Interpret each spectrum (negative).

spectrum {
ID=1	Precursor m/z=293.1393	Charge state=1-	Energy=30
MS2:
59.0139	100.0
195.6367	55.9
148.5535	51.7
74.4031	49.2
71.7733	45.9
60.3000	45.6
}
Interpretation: Ion formula probably C16H21O5-. A better scan would help confirm this. Some main peaks are unassigned, so the spectrum may be mixed. RT = 89 s

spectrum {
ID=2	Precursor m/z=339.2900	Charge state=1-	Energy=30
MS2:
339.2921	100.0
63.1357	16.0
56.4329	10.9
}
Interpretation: Ion formula probably C21H39O3-. A better scan would help confirm this. The spectrum may be mixed. RT = 89 s

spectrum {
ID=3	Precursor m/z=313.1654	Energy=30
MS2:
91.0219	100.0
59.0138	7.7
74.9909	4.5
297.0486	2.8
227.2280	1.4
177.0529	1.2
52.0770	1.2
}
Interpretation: Ion formula probably C16H25O6-. A better scan would help confirm this. Some main peaks are unassigned, so the spectrum may be mixed. The spectrum may be mixed. RT = 89 s

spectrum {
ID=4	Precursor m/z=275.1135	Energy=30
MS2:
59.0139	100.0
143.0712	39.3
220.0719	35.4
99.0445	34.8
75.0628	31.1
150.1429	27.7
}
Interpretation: Composition C12H19O7-; not identified further. A better scan would help confirm this. Confidence 0.94. The spectrum may be mixed. RT = 89 s.
Peak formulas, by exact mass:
143.0712: C7H11O3-
99.0445: C5H7O2-
59.0139: C2H3O2-

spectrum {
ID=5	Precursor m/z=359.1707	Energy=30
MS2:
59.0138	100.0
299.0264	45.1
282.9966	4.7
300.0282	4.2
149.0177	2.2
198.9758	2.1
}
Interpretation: Ion formula probably C17H27O8-. A better scan would help confirm this. Confidence 0.89. The spectrum may be mixed. RT = 90 s.
Peak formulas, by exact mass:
59.0138: C2H3O2-

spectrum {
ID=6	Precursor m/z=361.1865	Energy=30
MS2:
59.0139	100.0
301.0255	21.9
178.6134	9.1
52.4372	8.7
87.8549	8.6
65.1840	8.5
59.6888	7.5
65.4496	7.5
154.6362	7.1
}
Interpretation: Ion formula probably C17H29O8-. Confidence 0.84. The spectrum may be mixed. RT = 90 s.
Peak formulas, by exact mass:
59.0139: C2H3O2-

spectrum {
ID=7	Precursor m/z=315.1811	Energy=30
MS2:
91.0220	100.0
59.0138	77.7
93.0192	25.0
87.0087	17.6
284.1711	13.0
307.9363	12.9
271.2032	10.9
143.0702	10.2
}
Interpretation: Ion formula probably C16H27O6-. A better scan would help confirm this. The spectrum may be mixed. RT = 90 s

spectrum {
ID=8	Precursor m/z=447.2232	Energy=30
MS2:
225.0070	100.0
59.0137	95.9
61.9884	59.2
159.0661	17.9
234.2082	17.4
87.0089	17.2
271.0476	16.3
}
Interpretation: Ion formula probably C21H35O10-. Some main peaks are unassigned, so the spectrum may be mixed. The spectrum may be mixed. RT = 91 s

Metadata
Species: Caenorhabditis elegans
Acquired on: Thermo Orbitrap ID-X Tribrid
Time: day 1 adult
Material: whole worms (day 1 adults)
Genotype: osm-8(dr170) mutant
Method: negative mode lipidomics, C18
Medium: NGM plates with OP50, 51 mM NaCl
Sample: sample source: C.Elegans tissue
Project: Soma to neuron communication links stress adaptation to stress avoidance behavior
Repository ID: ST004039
